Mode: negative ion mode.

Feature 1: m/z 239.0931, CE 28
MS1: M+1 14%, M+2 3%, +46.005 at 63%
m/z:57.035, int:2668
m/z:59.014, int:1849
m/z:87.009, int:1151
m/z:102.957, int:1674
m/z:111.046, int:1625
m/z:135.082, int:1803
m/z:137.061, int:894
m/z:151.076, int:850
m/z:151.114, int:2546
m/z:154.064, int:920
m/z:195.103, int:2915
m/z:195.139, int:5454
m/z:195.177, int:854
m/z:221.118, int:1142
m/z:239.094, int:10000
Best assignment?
Likely formula C12H16O5 ([M-H]-, ion C12H15O5-). Confidence 0.78. Retention 11.9 min.
Fragment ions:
57.035 C3H5O- loss of C9H10O4
59.014 C2H3O2- loss of C10H12O3
87.009 C3H3O3- loss of C9H12O2
111.046 C6H7O2- loss of C6H8O3
135.082 C9H11O- loss of C3H4O4
137.061 C8H9O2- loss of C4H6O3
151.076 C9H11O2- loss of C3H4O3
151.114 C10H15O- loss of C2O4
154.064 C8H10O3-•
195.103 C11H15O3- loss of CO2
239.094 C12H15O5- precursor
Chance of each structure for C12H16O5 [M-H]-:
CMPF, CCCc1oc(CCC(=O)O)c(C(=O)O)c1C: 0.30
3,4-dimethyl-5-carboxyethyl-2-furanpropanoic acid, Cc1c(CCC(=O)O)oc(CCC(=O)O)c1C: 0.04
not listed: 0.66

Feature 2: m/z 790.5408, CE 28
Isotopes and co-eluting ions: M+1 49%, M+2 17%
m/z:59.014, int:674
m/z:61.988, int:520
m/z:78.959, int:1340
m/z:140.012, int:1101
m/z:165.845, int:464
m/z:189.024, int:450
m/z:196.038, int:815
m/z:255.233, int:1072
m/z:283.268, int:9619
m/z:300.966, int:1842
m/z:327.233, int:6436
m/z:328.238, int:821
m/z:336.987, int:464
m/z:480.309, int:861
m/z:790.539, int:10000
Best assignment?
The ion is C45H77NO8P-. Retention 11.9 min.

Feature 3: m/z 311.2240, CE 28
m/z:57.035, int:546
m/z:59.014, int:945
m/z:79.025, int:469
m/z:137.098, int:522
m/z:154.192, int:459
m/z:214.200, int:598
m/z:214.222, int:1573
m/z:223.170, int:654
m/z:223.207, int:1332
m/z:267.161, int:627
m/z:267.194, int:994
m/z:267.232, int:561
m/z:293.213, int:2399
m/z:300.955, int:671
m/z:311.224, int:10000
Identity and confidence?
Likely formula C18H32O4 ([M-H]-, ion C18H31O4-). This scan alone may not settle the call. Confidence 0.82. The spectrum may be mixed. Retention 11.9 min.
Fragment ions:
57.035 C3H5O-
59.014 C2H3O2-
137.098 C9H13O- loss of C9H18O3
223.170 C14H23O2- loss of C4H8O2
223.207 C15H27O- loss of C3H4O3
267.161 C15H23O4- loss of C3H8
293.213 C18H29O3- loss of H2O
311.224 C18H31O4- precursor

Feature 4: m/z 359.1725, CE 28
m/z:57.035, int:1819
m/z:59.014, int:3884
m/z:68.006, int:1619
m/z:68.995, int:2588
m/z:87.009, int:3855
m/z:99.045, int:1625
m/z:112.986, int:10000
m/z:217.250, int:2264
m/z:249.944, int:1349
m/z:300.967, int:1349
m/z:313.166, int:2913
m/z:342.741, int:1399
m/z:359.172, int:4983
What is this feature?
By mass alone: 99.045 C5H7O2-, 87.009 C3H3O3-, 59.014 C2H3O2-, 57.035 C3H5O-. No formula scored well. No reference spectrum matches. The spectrum may be mixed. Retention 11.9 min.

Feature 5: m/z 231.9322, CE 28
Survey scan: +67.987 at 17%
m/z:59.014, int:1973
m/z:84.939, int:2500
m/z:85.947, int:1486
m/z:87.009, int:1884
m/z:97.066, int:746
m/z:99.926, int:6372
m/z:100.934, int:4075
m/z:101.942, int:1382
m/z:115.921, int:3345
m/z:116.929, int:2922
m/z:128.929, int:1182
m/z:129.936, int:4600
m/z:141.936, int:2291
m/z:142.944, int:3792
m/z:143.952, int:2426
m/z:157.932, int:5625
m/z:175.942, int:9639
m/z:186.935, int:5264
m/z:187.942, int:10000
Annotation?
Likely inorganic or metal-containing ion. Confidence 0.80. Retention 11.9 min.

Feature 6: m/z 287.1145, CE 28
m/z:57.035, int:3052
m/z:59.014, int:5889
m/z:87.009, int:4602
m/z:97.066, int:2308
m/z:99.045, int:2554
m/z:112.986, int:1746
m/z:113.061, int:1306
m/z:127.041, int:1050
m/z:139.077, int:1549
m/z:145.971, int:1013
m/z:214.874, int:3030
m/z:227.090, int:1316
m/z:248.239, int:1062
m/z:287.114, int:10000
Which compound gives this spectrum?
Best ion formula, uncertain: C13H19O7-. Confidence 0.86. The spectrum may be mixed. Retention 11.9 min.
Fragment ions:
57.035 C3H5O-
59.014 C2H3O2-
87.009 C3H3O3-
97.066 C6H9O- loss of C7H10O6
99.045 C5H7O2- loss of C8H12O5
113.061 C6H9O2- loss of C7H10O5
127.041 C6H7O3- loss of C7H12O4
139.077 C8H11O2- loss of C5H8O5
287.114 C13H19O7- precursor

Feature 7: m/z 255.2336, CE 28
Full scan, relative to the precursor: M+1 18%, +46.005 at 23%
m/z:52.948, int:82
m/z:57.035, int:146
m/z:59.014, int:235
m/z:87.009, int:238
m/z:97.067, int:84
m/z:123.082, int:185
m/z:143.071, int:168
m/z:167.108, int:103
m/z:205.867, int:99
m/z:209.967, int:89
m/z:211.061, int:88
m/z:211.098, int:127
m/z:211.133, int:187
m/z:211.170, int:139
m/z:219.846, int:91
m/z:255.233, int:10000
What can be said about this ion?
Likely formula C16H32O2 ([M-H]-, ion C16H31O2-). Retention 11.9 min.

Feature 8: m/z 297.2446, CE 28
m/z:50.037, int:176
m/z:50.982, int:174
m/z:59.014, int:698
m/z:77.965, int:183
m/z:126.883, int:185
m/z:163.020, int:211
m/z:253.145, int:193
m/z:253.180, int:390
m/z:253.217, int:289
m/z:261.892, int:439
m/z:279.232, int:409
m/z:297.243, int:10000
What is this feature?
The ion is C18H33O3-. The spectrum may be mixed. Retention 11.9 min.

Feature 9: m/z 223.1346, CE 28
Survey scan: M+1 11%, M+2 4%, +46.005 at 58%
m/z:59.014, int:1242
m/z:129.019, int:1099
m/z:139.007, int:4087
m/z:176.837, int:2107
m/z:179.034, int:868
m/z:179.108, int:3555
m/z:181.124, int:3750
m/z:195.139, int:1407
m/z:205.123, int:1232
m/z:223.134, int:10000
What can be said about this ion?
The ion is C13H19O3-. Confidence 0.99. Retention 11.9 min.
Fragment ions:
59.014 C2H3O2- loss of C11H16O
179.108 C11H15O2- loss of C2H4O
181.124 C11H17O2- loss of C2H2O
195.139 C12H19O2- loss of CO
205.123 C13H17O2- loss of H2O
223.134 C13H19O3- precursor

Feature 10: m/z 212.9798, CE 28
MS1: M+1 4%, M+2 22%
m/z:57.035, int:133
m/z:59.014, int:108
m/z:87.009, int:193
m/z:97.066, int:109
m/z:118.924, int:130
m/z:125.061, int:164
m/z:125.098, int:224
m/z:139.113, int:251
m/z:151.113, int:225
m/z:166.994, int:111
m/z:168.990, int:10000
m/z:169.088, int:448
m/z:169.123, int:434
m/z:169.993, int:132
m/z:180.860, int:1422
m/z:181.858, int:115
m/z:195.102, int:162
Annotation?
[M-H]- of C4HF7O2; best candidate, uncertain: PFBA, O=C(O)C(F)(F)C(F)(F)C(F)(F)F. Class: Alkyl halides. Confidence 0.58. Retention 11.9 min.
Fragment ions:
168.990 C3F7- loss of CO2
Chance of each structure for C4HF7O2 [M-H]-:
PFBA, O=C(O)C(F)(F)C(F)(F)C(F)(F)F: 0.58
not listed: 0.42

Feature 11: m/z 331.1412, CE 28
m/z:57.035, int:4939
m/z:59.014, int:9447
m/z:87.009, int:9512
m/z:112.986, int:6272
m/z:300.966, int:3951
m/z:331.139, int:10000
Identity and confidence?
Best ion formula, uncertain: C15H23O8-. This scan alone may not settle the call. Confidence 0.69. The spectrum may be mixed. Retention 12.0 min.
Fragment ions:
57.035 C3H5O-
59.014 C2H3O2-
87.009 C3H3O3-
331.139 C15H23O8- precursor

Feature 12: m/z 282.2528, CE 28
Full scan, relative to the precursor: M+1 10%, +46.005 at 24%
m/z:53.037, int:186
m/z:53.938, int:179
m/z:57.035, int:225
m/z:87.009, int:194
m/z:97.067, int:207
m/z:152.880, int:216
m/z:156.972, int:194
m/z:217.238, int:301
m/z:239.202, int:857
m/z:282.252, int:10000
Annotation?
By mass alone: 57.035 C3H5O-. No formula scored well. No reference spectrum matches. Retention 12.0 min.

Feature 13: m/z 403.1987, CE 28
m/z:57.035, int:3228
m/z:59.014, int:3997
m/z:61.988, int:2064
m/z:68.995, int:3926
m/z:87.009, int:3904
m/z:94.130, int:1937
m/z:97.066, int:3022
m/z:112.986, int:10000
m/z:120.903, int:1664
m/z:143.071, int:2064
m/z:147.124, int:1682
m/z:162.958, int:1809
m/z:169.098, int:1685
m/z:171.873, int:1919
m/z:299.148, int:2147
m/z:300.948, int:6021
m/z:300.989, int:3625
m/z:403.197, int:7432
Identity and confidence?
Best ion formula, uncertain: C19H31O9-. The call may need more than this one scan. Much of the strong signal is not assigned to this ion. The spectrum may be mixed. Retention 12.0 min.

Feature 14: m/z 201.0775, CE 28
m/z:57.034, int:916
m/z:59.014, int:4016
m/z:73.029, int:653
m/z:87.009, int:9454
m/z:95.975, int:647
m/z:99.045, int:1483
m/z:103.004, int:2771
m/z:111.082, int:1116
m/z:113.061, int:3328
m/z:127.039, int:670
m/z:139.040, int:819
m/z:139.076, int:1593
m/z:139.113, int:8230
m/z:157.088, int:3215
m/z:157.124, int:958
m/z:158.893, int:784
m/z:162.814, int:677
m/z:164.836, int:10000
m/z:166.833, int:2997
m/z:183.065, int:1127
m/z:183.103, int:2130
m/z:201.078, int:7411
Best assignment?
Best ion formula, uncertain: C9H13O5-. This scan alone may not settle the call. Confidence 0.83. The spectrum may be mixed. Retention 12.0 min.
Fragment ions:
57.034 C3H5O- loss of C6H8O4
59.014 C2H3O2- loss of C7H10O3
73.029 C3H5O2- loss of C6H8O3
87.009 C3H3O3- loss of C6H10O2
99.045 C5H7O2- loss of C4H6O3
103.004 C3H3O4- loss of C6H10O
111.082 C7H11O- loss of C2H2O4
113.061 C6H9O2- loss of C3H4O3
127.039 C6H7O3- loss of C3H6O2
139.040 C7H7O3- loss of C2H6O2
139.076 C8H11O2- loss of CH2O3
157.088 C8H13O3- loss of CO2
201.078 C9H13O5- precursor

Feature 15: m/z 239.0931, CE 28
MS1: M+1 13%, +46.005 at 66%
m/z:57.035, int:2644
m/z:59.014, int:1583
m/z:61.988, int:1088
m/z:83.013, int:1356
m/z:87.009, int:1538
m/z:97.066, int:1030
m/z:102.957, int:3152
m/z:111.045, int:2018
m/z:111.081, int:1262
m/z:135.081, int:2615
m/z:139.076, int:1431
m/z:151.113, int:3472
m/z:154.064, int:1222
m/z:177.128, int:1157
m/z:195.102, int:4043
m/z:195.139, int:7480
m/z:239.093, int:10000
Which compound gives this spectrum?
Best ion formula, uncertain: C12H15O5-. Confidence 0.52. Retention 12.0 min.
Fragment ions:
57.035 C3H5O- loss of C9H10O4
59.014 C2H3O2- loss of C10H12O3
83.013 C4H3O2- loss of C8H12O3
87.009 C3H3O3- loss of C9H12O2
97.066 C6H9O- loss of C6H6O4
111.045 C6H7O2- loss of C6H8O3
111.081 C7H11O- loss of C5H4O4
135.081 C9H11O- loss of C3H4O4
139.076 C8H11O2- loss of C4H4O3
151.113 C10H15O- loss of C2O4
154.064 C8H10O3-•
195.102 C11H15O3- loss of CO2
239.093 C12H15O5- precursor

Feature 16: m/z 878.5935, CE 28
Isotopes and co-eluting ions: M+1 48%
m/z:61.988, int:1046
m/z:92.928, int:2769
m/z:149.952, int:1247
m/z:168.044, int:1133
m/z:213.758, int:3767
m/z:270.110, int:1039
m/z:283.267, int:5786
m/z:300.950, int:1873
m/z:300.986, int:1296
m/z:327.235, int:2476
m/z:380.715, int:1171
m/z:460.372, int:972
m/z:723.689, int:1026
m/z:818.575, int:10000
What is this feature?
Best ion formula, uncertain: C49H85NO10P-. Retention 12.0 min.

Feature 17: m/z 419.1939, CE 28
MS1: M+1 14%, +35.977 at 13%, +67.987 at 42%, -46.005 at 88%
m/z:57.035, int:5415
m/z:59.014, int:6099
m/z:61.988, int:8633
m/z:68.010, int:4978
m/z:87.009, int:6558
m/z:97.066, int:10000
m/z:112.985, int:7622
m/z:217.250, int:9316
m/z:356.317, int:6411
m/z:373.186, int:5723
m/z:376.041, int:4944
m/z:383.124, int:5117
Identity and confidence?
Best ion formula, uncertain: C19H31O10-. This scan alone may not settle the call. Much of the strong signal is not assigned to this ion. Retention 12.0 min.

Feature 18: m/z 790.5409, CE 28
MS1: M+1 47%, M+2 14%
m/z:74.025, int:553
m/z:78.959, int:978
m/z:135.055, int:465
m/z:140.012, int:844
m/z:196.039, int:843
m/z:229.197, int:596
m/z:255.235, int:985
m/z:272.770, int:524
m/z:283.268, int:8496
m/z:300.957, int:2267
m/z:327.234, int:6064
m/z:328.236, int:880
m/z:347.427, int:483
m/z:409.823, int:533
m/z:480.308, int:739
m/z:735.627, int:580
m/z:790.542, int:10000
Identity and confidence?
The ion is C45H77NO8P-. Retention 12.0 min.

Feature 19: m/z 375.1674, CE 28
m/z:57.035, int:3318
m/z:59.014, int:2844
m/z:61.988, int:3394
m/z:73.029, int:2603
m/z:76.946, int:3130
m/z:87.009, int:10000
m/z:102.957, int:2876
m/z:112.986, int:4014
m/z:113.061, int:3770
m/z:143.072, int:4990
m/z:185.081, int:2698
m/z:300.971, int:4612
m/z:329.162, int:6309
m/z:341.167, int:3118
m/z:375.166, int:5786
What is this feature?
Best ion formula, uncertain: C17H27O9-. Another ion of the same compound would help confirm this. Confidence 0.65. The spectrum may be mixed. Retention 12.0 min.
Fragment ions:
57.035 C3H5O-
59.014 C2H3O2-
73.029 C3H5O2-
87.009 C3H3O3-
113.061 C6H9O2-
143.072 C7H11O3-
329.162 C16H25O7- loss of CH2O2
375.166 C17H27O9- precursor

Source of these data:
Species: Mus musculus
Mass spectrometer: Thermo Q Exactive HF hybrid Orbitrap
Study design: Lipidomics of liver from wild-type and Cyp2c44 knockout mice on standard chow, testing whether loss of the epoxygenase changes hepatic lipid and fatty acid levels. Liver homogenates were analysed in positive and negative ionisation modes.
Sample metadata: medium: standard chow diet; material: liver
Title: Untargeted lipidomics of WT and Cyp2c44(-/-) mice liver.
